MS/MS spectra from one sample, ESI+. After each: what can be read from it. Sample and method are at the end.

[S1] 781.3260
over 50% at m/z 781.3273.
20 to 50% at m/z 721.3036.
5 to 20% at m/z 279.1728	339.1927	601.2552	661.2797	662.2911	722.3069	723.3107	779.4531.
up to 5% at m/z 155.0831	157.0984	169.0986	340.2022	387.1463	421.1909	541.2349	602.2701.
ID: Likely formula C36H54O17 ([M+Na]+, ion C36H54NaO17+). This scan alone may not settle the call. Estimated probability 0.77. Retention time: 338 s.
Fragment ions: 781.3273 = C36H54NaO17+ (precursor); 721.3036 = C34H50NaO15+ (C2H4O2 lost); 601.2552 = C28H41O14+

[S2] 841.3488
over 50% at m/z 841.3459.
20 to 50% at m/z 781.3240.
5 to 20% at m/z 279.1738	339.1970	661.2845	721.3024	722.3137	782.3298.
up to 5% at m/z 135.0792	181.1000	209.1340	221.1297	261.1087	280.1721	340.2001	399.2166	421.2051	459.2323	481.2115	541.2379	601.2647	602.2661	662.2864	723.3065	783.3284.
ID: Neutral losses: C2H4O2 to 781.3240, C6H12O6 to 661.2845. Formula: undetermined. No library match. Retention time: 338 s.

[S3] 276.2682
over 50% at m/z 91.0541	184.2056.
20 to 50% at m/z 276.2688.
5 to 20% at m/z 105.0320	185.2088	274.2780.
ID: [M]+ of C19H34N; a weak lead is Benzyl-dimethyl-decylammonium, CCCCCCCCCC[N+](C)(C)Cc1ccccc1 or something close to it. Estimated probability 0.61. Retention time: 341 s.
Fragment ions: 276.2688 = C19H34N+ (precursor); 184.2056 = C12H26N+ (C7H8 lost); 91.0541 = C7H7+
Ranked candidates: Benzyl-dimethyl-decylammonium, CCCCCCCCCC[N+](C)(C)Cc1ccccc1 as [M]+, p=0.61; N-benzyldodecan-1-amine, CCCCCCCCCCCCNCc1ccccc1 as [M+H]+, p=0.03; not listed, p=0.36

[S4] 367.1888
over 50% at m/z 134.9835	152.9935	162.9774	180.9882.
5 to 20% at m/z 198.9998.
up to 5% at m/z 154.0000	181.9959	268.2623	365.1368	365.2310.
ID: Likely formula C16H31O7P ([M+H]+, ion C16H32O7P+). Class: Organic phosphonic acids and derivatives. This scan alone may not settle the call. Estimated probability 0.87. Retention time: 344 s.
Fragment ions: 198.9998 = C4H8O7P+; 180.9882 = C4H6O6P+; 152.9935 = C3H6O5P+; 134.9835 = C3H4O4P+

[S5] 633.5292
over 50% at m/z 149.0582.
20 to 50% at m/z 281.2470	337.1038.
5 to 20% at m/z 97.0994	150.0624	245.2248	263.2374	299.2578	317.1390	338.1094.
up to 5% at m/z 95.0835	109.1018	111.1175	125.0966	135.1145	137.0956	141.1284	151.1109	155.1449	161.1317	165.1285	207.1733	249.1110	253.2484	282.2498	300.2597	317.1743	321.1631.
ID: Ion formula probably C36H73O8+. This scan alone may not settle the call. Estimated probability 0.84. Retention time: 364 s.
Fragment ions: 299.2578 = C18H35O3+; 281.2470 = C18H33O2+; 263.2374 = C18H31O+; 245.2248 = C18H29+; 207.1733 = C14H23O+; 165.1285 = C11H17O+; 161.1317 = C12H17+; 149.0582 = C9H9O2+; 141.1284 = C9H17O+; 125.0966 = C8H13O+; 111.1175 = C8H15+; 97.0994 = C7H13+
Ranked candidates for C18H36O4 [2M+H]+: 9,10-Dihydroxystearic acid, CCCCCCCCC(O)C(O)CCCCCCCC(=O)O, p=0.30; 1-[(2S,5R)-5-ethyloxolan-2-yl]dodecane-1,4,5-triol, CCCCCCCC(O)C(O)CCC(O)C1CCC(CC)O1, p=0.04; not listed, p=0.66

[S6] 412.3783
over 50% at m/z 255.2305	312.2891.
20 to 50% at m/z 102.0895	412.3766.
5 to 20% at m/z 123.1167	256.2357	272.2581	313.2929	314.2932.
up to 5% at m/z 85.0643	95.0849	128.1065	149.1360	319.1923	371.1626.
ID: Likely formula C25H49NO3 ([M+H]+, ion C25H50NO3+). This scan alone may not settle the call. Estimated probability 0.74. Retention time: 397 s.
Fragment ions: 412.3766 = C25H50NO3+ (precursor); 312.2891 = C19H38NO2+; 272.2581 = C16H34NO2+; 255.2305 = C16H31O2+; 128.1065 = C7H14NO+; 123.1167 = C9H15+; 95.0849 = C7H11+
Ranked candidates for C25H49NO3 [M+H]+: CCCCCCCCCCCCCC(=O)OCCN1C(C)(C)CC(O)CC1(C)C (in silico), p=0.16; not listed, p=0.84

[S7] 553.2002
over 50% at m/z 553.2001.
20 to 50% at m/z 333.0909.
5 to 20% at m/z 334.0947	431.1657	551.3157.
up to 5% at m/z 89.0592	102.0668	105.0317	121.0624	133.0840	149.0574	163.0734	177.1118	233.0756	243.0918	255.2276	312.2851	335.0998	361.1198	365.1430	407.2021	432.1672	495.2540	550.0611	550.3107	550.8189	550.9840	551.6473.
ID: Ion formula probably C28H34NaO10+. This scan alone may not settle the call. Retention time: 406 s.

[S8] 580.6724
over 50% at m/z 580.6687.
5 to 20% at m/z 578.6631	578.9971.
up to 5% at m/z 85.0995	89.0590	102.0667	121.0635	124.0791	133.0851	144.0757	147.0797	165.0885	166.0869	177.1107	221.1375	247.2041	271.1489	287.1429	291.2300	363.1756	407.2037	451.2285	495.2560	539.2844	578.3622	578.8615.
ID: Low-mass fragments fit 89.0590 C4H9O2+, 85.0995 C6H13+. Often a marker: 89.0590 (polyethylene glycol unit); isomers are possible. Formula: undetermined. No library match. Retention time: 410 s.

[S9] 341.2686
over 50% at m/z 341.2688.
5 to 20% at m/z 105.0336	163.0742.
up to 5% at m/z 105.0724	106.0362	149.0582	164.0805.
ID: Ranked ion formulas (unconfirmed): C20H37O4+ (66% of fragment height). The first would be C20H36O4 as [M+H]+. Assuming C20H37O4+: assigned ions: 163.0742 C10H11O2+, 149.0582 C9H9O2+, 105.0336 C7H5O+. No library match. Retention time: 423 s.

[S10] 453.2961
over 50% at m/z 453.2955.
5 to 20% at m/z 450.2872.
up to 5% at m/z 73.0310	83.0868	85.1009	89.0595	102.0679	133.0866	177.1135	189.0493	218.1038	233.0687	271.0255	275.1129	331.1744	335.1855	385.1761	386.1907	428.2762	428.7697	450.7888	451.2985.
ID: Low-mass fragments fit 89.0595 C4H9O2+, 85.1009 C6H13+, 83.0868 C6H11+. Often a marker: 89.0595 (polyethylene glycol unit); isomers are possible. Formula: undetermined. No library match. Retention time: 429 s.

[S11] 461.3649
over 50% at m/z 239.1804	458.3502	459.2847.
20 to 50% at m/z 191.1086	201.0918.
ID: Ion formula probably C29H49O4+. This scan alone may not settle the call. Retention time: 478 s.

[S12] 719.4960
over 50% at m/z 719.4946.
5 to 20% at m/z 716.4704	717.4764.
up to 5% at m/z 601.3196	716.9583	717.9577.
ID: Ion formula probably C36H72NaO12+. Retention time: 497 s.

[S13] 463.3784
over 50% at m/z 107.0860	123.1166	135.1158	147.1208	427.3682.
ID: Ion formula probably C29H51O4+. Estimated probability 0.53. Retention time: 520 s.
Fragment ions: 135.1158 = C10H15+; 123.1166 = C9H15+; 107.0860 = C8H11+

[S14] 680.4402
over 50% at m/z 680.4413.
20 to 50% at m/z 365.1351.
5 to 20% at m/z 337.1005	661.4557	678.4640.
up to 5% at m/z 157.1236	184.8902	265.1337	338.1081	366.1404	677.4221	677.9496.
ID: Ranked ion formulas (unconfirmed): C37H62NO10+ (69% of fragment height). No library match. Retention time: 550 s.

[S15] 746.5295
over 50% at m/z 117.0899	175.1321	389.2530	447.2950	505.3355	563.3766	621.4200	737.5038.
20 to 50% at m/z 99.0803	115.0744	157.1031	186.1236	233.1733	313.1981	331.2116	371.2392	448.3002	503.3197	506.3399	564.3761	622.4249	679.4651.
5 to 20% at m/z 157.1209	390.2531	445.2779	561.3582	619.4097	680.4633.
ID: Ranked ion formulas (unconfirmed): C40H77NO9P+ (95% of fragment height). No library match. Retention time: 566 s.

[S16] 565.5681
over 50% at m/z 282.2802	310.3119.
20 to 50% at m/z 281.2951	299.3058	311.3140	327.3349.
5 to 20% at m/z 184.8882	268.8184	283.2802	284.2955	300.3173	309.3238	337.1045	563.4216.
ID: Likely N-[2-(hexadecanoylamino)ethyl]octadecanamide, CCCCCCCCCCCCCCCCCC(=O)NCCNC(=O)CCCCCCCCCCCCCCC or a close isomer (C36H72N2O2, [M+H]+). Estimated probability 0.73. Retention time: 571 s.
Fragment ions: 327.3349 = C20H43N2O+; 310.3119 = C20H40NO+; 309.3238 = C20H41N2+; 299.3058 = C18H39N2O+; 284.2955 = C18H38NO+; 282.2802 = C18H36NO+; 281.2951 = C18H37N2+
Ranked candidates for C36H72N2O2 [M+H]+: N-[2-(hexadecanoylamino)ethyl]octadecanamide, CCCCCCCCCCCCCCCCCC(=O)NCCNC(=O)CCCCCCCCCCCCCCC, p=0.73; not listed, p=0.27

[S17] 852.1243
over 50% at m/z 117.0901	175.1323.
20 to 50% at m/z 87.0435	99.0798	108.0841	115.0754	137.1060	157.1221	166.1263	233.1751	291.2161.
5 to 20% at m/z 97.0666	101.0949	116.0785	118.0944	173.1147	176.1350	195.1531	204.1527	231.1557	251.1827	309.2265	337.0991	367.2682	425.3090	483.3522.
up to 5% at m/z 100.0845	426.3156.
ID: Low-mass fragments fit 97.0666 C6H9O+, 87.0435 C4H7O2+. Formula: undetermined. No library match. Retention time: 619 s.

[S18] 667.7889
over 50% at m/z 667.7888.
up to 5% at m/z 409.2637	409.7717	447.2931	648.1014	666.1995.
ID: Likely inorganic or metal-containing ion. This scan alone may not settle the call. Estimated probability 0.71. Retention time: 677 s.

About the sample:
Organism or sample type: Homo sapiens
Acquired on: maXis
Study design: Pregnant participants took a probiotic supplement intended to promote a vaginal microbiome associated with lower risk of spontaneous preterm birth. Vaginal swabs, rectal swabs and urine were collected before and after supplementation and profiled by untargeted LC-MS/MS.
Treatment: after probiotic supplement
Material: rectal swab
Clinical group: pregnant
Method: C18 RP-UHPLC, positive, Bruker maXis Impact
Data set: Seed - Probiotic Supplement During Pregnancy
